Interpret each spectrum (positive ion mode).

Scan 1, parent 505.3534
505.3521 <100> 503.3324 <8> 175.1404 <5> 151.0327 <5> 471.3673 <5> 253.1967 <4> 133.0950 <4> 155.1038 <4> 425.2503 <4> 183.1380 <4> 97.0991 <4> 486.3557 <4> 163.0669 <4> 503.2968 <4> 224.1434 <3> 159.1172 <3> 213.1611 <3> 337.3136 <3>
Tentative composition C30H49O6+. This scan alone may not settle the call. RT = 487 s

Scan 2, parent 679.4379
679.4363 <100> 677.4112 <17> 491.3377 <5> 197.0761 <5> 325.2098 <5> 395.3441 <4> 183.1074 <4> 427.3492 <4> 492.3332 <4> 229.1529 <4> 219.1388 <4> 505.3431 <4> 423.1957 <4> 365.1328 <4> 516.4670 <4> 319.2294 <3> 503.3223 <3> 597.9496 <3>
Ion formula C36H64NaO10+; adduct and structure open. Another ion of the same compound would help confirm this. RT = 485 s

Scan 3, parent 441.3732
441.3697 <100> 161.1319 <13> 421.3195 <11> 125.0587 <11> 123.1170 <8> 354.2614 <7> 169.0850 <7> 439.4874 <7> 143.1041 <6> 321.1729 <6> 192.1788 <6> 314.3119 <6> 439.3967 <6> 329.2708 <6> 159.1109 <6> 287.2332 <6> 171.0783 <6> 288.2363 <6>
Tentative composition C30H49O2+. RT = 489 s

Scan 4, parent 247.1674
124.0867 <100> [C6H10N3+ (C6H9N3 lost)] 247.1673 <29> [C12H19N6+ (precursor)] 125.0898 <16> 206.1458 <8> 189.1115 <7> 148.0908 <5>
Ion formula C12H19N6+; adduct and structure open. This scan alone may not settle the call. RT = 492 s

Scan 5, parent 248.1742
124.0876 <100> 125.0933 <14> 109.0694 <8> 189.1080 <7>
Tentative composition C16H23O2+. What was isolated is the M+1 isotope of that ion. RT = 489 s

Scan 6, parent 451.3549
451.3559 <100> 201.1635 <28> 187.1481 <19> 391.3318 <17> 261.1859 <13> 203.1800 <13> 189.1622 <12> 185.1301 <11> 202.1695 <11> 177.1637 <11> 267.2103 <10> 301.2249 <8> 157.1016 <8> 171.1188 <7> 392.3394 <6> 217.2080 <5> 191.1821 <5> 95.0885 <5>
Ion formula C31H47O2+; adduct and structure open. RT = 484 s

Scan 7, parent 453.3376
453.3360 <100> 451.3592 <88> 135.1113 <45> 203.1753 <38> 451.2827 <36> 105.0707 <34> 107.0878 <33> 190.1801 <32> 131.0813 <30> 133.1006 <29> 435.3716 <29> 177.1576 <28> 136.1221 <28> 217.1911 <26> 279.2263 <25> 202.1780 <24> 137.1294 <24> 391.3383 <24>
Ion formula C30H45O3+; adduct and structure open. This scan alone may not settle the call. Some main peaks are unassigned, so the spectrum may be mixed. RT = 482 s

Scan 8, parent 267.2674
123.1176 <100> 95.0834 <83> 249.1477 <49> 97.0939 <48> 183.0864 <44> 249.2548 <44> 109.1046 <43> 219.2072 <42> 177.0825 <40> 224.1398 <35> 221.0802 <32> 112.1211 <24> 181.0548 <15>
Tentative composition C18H35O+. Some main peaks are unassigned, so the spectrum may be mixed. RT = 492 s

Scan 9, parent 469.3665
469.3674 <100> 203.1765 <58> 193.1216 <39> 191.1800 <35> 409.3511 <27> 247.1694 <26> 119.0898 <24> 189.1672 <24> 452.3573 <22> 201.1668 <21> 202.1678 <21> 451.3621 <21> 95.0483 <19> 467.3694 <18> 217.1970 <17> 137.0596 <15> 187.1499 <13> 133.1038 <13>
Tentative composition C31H49O3+. Some main peaks are unassigned, so the spectrum may be mixed. RT = 485 s

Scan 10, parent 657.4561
227.1274 <100> [C12H19O4+] 383.2060 <94> [C20H31O7+] 213.1103 <80> [C11H17O4+] 401.2108 <57> 639.4398 <51> 483.3654 <35> [C28H51O6+ (C8H14O4 lost)] 402.2166 <23> 469.3515 <23> [C27H49O6+ (C9H16O4 lost)] 399.1980 <19> [C20H31O8+] 189.1097 <17> 157.0906 <16> 228.1270 <15> 245.1403 <14> 484.3852 <12> 384.2045 <12> 385.2160 <12> 641.4357 <11> 655.4348 <11>
Tentative composition C36H65O10+. RT = 487 s

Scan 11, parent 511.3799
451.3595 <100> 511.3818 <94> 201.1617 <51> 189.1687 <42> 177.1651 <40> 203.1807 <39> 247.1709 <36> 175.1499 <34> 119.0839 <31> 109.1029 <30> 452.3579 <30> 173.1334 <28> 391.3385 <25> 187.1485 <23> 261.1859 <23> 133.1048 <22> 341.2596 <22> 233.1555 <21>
Ion formula C33H51O4+; adduct and structure open. This scan alone may not settle the call. RT = 484 s

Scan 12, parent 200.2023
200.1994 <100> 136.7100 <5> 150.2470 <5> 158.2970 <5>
Tentative composition C12H26NO+. This scan alone may not settle the call. RT = 481 s

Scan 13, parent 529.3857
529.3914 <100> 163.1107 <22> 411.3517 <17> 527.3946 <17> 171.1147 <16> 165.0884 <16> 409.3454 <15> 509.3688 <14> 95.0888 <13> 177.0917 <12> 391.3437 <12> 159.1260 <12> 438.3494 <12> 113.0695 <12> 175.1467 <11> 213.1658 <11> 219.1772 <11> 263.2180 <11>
Ion formula C33H53O5+; adduct and structure open. This scan alone may not settle the call. RT = 486 s

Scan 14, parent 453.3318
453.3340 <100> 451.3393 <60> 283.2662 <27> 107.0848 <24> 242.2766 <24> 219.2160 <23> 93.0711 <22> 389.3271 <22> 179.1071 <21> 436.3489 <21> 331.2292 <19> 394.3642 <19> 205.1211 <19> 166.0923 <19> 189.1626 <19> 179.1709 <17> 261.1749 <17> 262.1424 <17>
Tentative composition C30H45O3+. This scan alone may not settle the call. Some main peaks are unassigned, so the spectrum may be mixed. RT = 481 s

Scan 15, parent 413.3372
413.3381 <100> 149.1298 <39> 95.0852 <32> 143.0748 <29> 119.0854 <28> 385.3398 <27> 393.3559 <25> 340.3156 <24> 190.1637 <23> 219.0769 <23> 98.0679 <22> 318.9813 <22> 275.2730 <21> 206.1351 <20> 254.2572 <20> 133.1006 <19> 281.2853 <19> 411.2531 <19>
Tentative composition C28H45O2+. This scan alone may not settle the call. RT = 481 s

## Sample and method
Acquired on: maXis
Run type: blank
Title: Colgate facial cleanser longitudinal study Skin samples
Tags: Facial cleanser, skin, temporal
Accession: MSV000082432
